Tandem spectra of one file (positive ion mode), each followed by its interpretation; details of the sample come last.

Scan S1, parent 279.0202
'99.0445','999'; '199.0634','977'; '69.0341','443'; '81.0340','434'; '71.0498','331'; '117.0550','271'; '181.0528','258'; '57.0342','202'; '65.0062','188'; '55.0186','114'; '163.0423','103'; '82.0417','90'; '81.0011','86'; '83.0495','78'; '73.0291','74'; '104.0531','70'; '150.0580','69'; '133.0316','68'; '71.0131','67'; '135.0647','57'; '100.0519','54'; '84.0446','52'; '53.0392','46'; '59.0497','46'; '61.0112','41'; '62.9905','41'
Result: Tentative composition C6H15O8S2+. Retention 0.7 min.
Peak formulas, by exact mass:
  53.0392 C4H5+
  55.0186 C3H3O+
  57.0342 C3H5O+
  59.0497 C3H7O+
  61.0112 C2H5S+
  62.9905 CH3OS+
  65.0062 CH5OS+
  69.0341 C4H5O+
  71.0131 C3H3O2+
  71.0498 C4H7O+
  73.0291 C3H5O2+
  81.0011 CH5O2S+
  81.0340 C5H5O+
  83.0495 C5H7O+
  99.0445 C5H7O2+
  117.0550 C5H9O3+
  133.0316 C5H9O2S+
  135.0647 C5H11O4+
  181.0528 C6H13O4S+ (H2O4S lost)
  199.0634 C6H15O5S+ (SO3 lost)

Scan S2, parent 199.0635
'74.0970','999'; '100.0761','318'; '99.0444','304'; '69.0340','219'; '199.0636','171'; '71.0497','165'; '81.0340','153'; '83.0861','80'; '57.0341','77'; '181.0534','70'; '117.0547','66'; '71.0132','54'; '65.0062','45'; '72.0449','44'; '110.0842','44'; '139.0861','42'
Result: Low-mass fragments fit 83.0861 C6H11+, 81.0340 C5H5O+, 71.0497 C4H7O+, 69.0340 C4H5O+. Retention 0.8 min.

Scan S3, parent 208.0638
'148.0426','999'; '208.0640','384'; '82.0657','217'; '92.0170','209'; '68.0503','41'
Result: C7H14NO4S+; most likely C7H13NO4S as [M+H]+. No structure assigned. Retention 0.8 min.
Peak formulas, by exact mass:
  68.0503 C4H6N+
  82.0657 C5H8N+
  92.0170 C2H6NOS+
  148.0426 C5H10NO2S+ (C2H4O2 lost)
  208.0640 precursor

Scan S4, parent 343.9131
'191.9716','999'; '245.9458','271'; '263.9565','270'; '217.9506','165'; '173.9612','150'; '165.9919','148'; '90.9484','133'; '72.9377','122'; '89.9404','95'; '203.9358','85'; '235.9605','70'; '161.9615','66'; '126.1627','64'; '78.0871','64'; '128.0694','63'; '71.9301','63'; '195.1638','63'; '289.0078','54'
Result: Reads as inorganic or metal-containing ion. Retention 0.8 min.

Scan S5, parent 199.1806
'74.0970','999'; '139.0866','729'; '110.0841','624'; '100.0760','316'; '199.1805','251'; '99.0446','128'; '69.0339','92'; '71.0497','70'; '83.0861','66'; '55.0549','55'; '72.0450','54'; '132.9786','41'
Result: C11H23N2O+; most likely C11H22N2O as [M+H]+. No structure assigned. A better scan would help confirm this. Retention 0.8 min.
Structure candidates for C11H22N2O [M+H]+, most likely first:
  41% 3-cyclohexyl-1,1-diethylurea, CCN(CC)C(=O)NC1CCCCC1
  59% not listed
Peak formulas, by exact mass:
  55.0549 C4H7+
  69.0339 C4H5O+
  71.0497 C4H7O+
  72.0450 C3H6NO+
  74.0970 C4H12N+
  83.0861 C6H11+
  100.0760 C5H10NO+ (C6H13N lost)
  199.1805 precursor

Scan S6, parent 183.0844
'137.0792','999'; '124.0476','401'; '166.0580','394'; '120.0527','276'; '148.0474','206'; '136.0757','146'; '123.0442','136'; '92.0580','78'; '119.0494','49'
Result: Ion formula C9H12NO3+; adduct and structure open. What was isolated is the M+1 isotope of that ion. Retention 0.8 min.

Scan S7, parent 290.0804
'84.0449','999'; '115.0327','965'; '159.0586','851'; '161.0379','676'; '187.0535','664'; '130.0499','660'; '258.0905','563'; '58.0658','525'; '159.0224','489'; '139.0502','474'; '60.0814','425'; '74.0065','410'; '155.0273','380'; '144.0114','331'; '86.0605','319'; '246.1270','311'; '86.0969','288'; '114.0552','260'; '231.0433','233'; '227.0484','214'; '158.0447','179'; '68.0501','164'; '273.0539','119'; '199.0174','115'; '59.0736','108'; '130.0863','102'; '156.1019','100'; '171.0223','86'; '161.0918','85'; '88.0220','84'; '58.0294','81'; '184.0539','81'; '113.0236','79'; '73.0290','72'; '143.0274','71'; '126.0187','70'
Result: C10H16N3O5S+; most likely C10H15N3O5S as [M+H]+. No structure assigned. Class: Carboxylic acids and derivatives. Retention 0.8 min.
Peak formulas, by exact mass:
  58.0294 C2H4NO+
  58.0658 C3H8N+
  60.0814 C3H10N+
  68.0501 C4H6N+
  73.0290 C3H5O2+
  74.0065 C2H4NS+
  84.0449 C4H6NO+
  86.0605 C4H8NO+
  86.0969 C5H12N+
  88.0220 C3H6NS+
  113.0236 C5H5O3+
  114.0552 C5H8NO2+
  115.0327 C4H7N2S+
  126.0187 C5H4NO3+
  130.0499 C5H8NO3+
  130.0863 C6H12NO2+
  139.0502 C6H7N2O2+
  143.0274 C5H7N2OS+
  144.0114 C5H6NO2S+
  155.0273 C6H7N2OS+
  156.1019 C8H14NO2+
  158.0447 C6H8NO4+
  159.0224 C5H7N2O2S+
  159.0586 C6H11N2OS+
  161.0379 C5H9N2O2S+
  161.0918 C6H13N2O3+
  171.0223 C6H7N2O2S+
  184.0539 C7H10N3OS+
  187.0535 C7H11N2O2S+
  199.0174 C7H7N2O3S+ (C3H9NO2 lost)
  227.0484 C9H11N2O3S+ (CH5NO2 lost)
  231.0433 C8H11N2O4S+ (C2H5NO lost)
  273.0539 C10H13N2O5S+ (NH3 lost)

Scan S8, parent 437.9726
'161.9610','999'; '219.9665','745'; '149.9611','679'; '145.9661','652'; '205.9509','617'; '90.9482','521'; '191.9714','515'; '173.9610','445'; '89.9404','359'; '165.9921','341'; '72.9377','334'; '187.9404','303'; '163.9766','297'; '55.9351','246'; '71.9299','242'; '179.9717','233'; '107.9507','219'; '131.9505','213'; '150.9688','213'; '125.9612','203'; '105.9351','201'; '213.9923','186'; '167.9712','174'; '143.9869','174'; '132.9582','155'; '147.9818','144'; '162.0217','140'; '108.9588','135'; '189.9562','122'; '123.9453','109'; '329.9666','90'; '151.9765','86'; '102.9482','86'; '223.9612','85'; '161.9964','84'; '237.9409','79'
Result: Reads as inorganic or metal-containing ion. Retention 0.8 min.

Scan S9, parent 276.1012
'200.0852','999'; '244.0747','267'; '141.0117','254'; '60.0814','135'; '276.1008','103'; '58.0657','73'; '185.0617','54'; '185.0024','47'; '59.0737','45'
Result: Mass differences fit CH4O to 244.0747. Low-mass fragments fit 58.0657 C3H8N+. Retention 0.8 min.

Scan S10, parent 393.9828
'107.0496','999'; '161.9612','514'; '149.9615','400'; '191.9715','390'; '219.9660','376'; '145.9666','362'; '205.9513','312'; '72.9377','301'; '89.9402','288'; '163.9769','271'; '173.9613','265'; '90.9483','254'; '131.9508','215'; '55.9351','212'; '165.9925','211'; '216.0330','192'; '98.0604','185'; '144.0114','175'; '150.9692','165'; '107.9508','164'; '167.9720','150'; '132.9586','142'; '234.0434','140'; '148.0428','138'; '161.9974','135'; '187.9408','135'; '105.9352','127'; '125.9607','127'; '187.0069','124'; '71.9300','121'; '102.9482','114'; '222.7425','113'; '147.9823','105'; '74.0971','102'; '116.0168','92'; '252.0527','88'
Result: Reads as inorganic or metal-containing ion. Retention 0.8 min.

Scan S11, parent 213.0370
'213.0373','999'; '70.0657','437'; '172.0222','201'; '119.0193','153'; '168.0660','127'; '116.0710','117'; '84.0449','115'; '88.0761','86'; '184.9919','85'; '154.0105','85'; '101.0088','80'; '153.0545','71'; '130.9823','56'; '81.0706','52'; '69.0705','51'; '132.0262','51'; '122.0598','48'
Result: Unassigned. Retention 0.9 min.

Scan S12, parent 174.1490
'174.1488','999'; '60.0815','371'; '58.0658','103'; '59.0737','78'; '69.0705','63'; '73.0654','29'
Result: C9H20NO2+; most likely C9H19NO2 as [M+H]+. No structure assigned. Retention 0.9 min.
Structure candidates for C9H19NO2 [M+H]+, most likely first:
  18% 3-methyl-2-(trimethylammonio)pentanoate, CCC(C)C(C(=O)[O-])[N+](C)(C)C
  11% [(1S)-1-carboxy-3-methylbutyl]-trimethylazanium, CC(C)CC(C(=O)[O-])[N+](C)(C)C
  71% not listed
Peak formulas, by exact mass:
  58.0658 C3H8N+
  60.0815 C3H10N+
  69.0705 C5H9+
  73.0654 C4H9O+
  174.1488 precursor

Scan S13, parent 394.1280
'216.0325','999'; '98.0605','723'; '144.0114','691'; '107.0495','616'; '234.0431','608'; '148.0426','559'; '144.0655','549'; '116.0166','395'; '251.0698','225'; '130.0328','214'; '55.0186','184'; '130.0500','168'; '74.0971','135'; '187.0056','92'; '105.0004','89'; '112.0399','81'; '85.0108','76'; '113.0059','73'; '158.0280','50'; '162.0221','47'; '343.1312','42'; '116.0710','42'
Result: Tentative composition C14H24N3O8S+. Retention 0.9 min.
Peak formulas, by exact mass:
  55.0186 C3H3O+
  74.0971 C4H12N+
  85.0108 C4H5S+
  98.0605 C5H8NO+
  105.0004 C3H5O2S+
  107.0495 C7H7O+
  112.0399 C5H6NO2+
  113.0059 C5H5OS+
  116.0166 C4H6NOS+
  116.0710 C5H10NO2+
  130.0328 C5H8NOS+
  130.0500 C5H8NO3+
  144.0114 C5H6NO2S+
  144.0655 C6H10NO3+
  148.0426 C5H10NO2S+
  158.0280 C6H8NO2S+
  162.0221 C5H8NO3S+
  187.0056 C7H7O4S+
  216.0325 C8H10NO4S+
  234.0431 C8H12NO5S+
  251.0698 C8H15N2O5S+

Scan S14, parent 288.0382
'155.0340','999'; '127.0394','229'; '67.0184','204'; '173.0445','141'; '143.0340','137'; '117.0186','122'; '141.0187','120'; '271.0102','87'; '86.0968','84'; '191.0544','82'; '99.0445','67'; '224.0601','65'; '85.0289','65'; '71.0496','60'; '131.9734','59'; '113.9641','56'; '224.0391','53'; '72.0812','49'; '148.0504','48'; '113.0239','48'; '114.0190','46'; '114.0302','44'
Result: Tentative composition C7H14NO9S+. Retention 1.0 min.
Peak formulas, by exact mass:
  67.0184 C4H3O+
  71.0496 C4H7O+
  85.0289 C4H5O2+
  99.0445 C5H7O2+
  113.0239 C5H5O3+
  117.0186 C4H5O4+
  127.0394 C6H7O3+
  141.0187 C6H5O4+
  143.0340 C6H7O4+
  155.0340 C7H7O4+

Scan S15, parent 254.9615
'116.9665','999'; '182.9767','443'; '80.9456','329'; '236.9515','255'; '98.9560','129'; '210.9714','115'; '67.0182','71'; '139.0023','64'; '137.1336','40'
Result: Reads as inorganic or metal-containing ion. Retention 1.0 min.

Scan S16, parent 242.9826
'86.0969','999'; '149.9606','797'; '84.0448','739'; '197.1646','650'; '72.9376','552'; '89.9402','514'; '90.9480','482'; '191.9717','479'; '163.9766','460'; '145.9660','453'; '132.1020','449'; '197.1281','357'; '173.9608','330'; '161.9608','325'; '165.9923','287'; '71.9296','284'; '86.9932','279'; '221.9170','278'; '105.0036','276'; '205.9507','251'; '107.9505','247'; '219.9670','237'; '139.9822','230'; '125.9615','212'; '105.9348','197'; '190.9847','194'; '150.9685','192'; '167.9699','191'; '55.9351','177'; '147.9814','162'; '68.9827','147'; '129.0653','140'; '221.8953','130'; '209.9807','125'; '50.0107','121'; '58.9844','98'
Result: Reads as inorganic or metal-containing ion. Retention 1.0 min.

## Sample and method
Source given for the study: environmental samples
Mass spectrometer: Q Exactive HF
Preparation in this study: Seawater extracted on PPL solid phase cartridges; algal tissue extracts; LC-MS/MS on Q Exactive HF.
Sample: setting: kelp forest site 1; material: algal tissue extract
Title: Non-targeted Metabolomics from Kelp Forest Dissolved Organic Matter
Tags: Dissolved Organic Matter, DOM, Metabolomics, Kelp, Algae
